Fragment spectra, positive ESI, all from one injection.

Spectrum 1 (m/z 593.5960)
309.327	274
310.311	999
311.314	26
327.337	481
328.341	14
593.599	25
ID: [M+H]+ of C38H76N2O2; probably CCCCCCCCCCCCCCCCCC(=O)NCCNC(=O)CCCCCCCCCCCCCCCCC or a near isomer. Class: Fatty Acyls. Elutes at 62.6 min.
Assigned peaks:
  309.327: C20H41N2+
  310.311: C20H40NO+
  327.337: C20H43N2O+
  593.599: precursor
Structure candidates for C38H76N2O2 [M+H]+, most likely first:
  CCCCCCCCCCCCCCCCCC(=O)NCCNC(=O)CCCCCCCCCCCCCCCCC (0.75)
  none of these (0.25)

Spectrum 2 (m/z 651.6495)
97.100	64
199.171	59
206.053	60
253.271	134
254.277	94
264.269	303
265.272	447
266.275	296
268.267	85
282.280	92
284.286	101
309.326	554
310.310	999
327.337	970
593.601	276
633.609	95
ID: Reads as inorganic or metal-containing ion. A better scan would help confirm this. Elutes at 62.7 min.

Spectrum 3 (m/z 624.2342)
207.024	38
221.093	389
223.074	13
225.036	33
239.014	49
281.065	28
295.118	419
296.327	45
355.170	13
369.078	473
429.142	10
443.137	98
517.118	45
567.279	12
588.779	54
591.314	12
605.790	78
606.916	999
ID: Reads as siloxane background ion. A better scan would help confirm this. Elutes at 61.9 min.

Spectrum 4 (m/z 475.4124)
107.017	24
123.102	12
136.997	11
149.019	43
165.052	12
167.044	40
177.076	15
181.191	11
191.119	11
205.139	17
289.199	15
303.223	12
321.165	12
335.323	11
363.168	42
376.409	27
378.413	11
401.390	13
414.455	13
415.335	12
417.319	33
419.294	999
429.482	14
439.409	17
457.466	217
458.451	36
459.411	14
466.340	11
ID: Tentative composition C31H55O3+. A better scan would help confirm this. Much of the strong signal is not assigned to this ion. Elutes at 62.3 min.

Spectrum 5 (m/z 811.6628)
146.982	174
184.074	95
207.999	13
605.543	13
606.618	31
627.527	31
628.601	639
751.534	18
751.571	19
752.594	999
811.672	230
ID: Likely the lipid SM 40:0;O2 (C45H93N2O6P, [M+Na]+). Elutes at 61.9 min.
Assigned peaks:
  146.982: C2H5NaO4P+
  752.594: C42H84NNaO6P+ loss of C3H9N
  811.672: precursor

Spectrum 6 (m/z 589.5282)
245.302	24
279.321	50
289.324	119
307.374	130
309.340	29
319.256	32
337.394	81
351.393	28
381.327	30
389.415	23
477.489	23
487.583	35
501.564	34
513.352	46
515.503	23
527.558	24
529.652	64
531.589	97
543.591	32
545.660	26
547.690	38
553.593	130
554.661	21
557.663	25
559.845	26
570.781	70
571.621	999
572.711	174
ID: Reads as inorganic or metal-containing ion. Elutes at 62.3 min.

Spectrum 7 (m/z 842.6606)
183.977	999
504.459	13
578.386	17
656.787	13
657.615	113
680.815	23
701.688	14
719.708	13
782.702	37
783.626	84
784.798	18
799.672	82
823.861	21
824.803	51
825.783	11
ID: Tentative composition C48H93NO8P+. A better scan would help confirm this. Elutes at 62.6 min.
Assigned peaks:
  657.615: C44H81O3+
  783.626: C46H88O7P+ loss of C2H5NO

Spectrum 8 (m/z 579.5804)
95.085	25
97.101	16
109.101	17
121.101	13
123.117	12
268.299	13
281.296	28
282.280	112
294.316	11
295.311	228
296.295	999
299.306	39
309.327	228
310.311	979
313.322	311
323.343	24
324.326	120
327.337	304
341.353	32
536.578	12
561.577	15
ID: [M+H]+ of C37H74N2O2; probably N-[2-(heptadecanoylamino)ethyl]octadecanamide, CCCCCCCCCCCCCCCCCC(=O)NCCNC(=O)CCCCCCCCCCCCCCCC or a near isomer. Class: Fatty Acyls. Elutes at 61.7 min.
Assigned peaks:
  282.280: C18H36NO+
  295.311: C19H39N2+
  296.295: C19H38NO+
  309.327: C20H41N2+
  310.311: C20H40NO+
  313.322: C19H41N2O+
  324.326: C21H42NO+
  327.337: C20H43N2O+
Structure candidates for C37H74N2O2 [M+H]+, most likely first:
  N-[2-(heptadecanoylamino)ethyl]octadecanamide, CCCCCCCCCCCCCCCCCC(=O)NCCNC(=O)CCCCCCCCCCCCCCCC (0.74)
  none of these (0.26)

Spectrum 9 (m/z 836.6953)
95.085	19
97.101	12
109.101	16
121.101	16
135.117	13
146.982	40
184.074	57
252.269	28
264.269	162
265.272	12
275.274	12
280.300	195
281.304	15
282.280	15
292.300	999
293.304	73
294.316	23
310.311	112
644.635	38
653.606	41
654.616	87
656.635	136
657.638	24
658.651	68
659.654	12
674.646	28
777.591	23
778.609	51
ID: A weak lead: HexCer 44:3;O2, C50H93NO8, [M+H]+. Elutes at 62.6 min.
Assigned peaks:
  264.269: C18H34N+
  280.300: C19H38N+
  292.300: C20H38N+
  310.311: C20H40NO+
  653.606: C41H81O5+
  656.635: C44H82NO2+
  658.651: C44H84NO2+

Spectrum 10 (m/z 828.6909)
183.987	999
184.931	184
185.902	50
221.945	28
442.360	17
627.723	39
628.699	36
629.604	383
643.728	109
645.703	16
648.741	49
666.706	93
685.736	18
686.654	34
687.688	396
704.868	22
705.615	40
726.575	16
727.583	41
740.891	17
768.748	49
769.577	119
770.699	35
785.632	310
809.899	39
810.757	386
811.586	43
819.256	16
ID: Tentative composition C48H94NO9+. A better scan would help confirm this. Elutes at 62.6 min.

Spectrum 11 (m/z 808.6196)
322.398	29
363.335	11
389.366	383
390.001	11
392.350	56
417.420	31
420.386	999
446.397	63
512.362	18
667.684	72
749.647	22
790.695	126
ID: The ion is C47H87NO7P+. Class: Glycerophospholipids. A better scan would help confirm this. Elutes at 62.7 min.
Assigned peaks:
  389.366: C26H47NO+•

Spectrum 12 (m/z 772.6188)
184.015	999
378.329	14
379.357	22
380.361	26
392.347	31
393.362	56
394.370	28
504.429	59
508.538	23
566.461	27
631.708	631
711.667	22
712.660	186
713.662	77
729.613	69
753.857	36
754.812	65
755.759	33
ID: A weak lead: PC O-36:2, C44H86NO7P, [M+H]+. Elutes at 62.5 min.
Assigned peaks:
  184.015: C7H7NO3P+
  729.613: C43H86O6P+ loss of HNCO

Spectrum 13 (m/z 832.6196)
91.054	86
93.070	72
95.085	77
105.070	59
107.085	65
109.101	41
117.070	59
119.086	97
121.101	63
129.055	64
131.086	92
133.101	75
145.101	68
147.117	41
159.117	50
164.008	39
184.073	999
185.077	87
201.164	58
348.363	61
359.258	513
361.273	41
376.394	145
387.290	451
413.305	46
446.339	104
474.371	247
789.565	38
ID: Tentative composition C49H87NO7P+. Elutes at 61.9 min.
Assigned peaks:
  91.054: C7H7+
  93.070: C7H9+
  95.085: C7H11+
  105.070: C8H9+
  107.085: C8H11+
  109.101: C8H13+
  117.070: C9H9+
  119.086: C9H11+
  121.101: C9H13+
  129.055: C6H9O3+
  131.086: C10H11+
  133.101: C10H13+
  145.101: C11H13+
  147.117: C11H15+
  159.117: C12H15+
  184.073: C5H15NO4P+
  201.164: C15H21+
  348.363: C24H46N+
  359.258: C23H35O3+
  361.273: C23H37O3+
  376.394: C26H50N+
  387.290: C25H39O3+
  413.305: C27H41O3+
  446.339: C24H49NO4P+
  474.371: C26H53NO4P+

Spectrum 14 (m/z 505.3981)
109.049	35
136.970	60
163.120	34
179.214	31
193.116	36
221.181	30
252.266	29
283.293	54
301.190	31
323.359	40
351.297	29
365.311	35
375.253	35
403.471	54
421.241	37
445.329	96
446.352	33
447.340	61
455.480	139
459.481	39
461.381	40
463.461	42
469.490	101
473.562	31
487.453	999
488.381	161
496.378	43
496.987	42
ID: Tentative composition C30H53N2O4+. A better scan would help confirm this. Elutes at 62.4 min.

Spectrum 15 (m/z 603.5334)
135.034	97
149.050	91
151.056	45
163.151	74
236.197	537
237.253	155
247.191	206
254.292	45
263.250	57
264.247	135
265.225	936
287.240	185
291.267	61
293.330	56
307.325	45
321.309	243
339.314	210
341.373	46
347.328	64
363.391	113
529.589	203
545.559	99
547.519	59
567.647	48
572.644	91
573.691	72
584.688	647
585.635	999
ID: Tentative composition C39H71O4+. Much of the strong signal is not assigned to this ion. Elutes at 61.8 min.

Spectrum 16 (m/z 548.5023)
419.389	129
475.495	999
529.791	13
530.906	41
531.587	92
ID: The ion is C35H66NO3+. A better scan would help confirm this. Elutes at 62.2 min.

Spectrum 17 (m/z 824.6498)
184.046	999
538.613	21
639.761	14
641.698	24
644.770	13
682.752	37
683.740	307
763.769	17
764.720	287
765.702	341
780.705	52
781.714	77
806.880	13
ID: Tentative composition C48H91NO7P+. A better scan would help confirm this. Elutes at 61.8 min.

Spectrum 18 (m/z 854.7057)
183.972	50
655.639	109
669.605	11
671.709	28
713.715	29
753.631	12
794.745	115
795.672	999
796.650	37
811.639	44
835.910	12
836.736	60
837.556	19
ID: Tentative composition C50H96NO9+. This ion alone may not settle the call. Elutes at 62.6 min.
Assigned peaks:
  183.972: C2H2NO9+
  655.639: C45H83O2+
  795.672: C48H91O8+ loss of C2H5NO

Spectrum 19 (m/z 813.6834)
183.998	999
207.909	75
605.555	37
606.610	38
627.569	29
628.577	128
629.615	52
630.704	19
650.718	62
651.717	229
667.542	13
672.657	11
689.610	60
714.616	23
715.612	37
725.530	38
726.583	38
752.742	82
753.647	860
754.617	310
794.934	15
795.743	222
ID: Tentative composition C47H94N2O6P+. A better scan would help confirm this. Elutes at 62.1 min.

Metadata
Species: Homo sapiens
Mass spectrometer: LTQ Orbitrap Velos
Run details: material: Calu-3 2B4 cells; method: lipidomics, positive mode; treatment: MERS-CoV delta4b mutant infection; time: 12 hours
Study: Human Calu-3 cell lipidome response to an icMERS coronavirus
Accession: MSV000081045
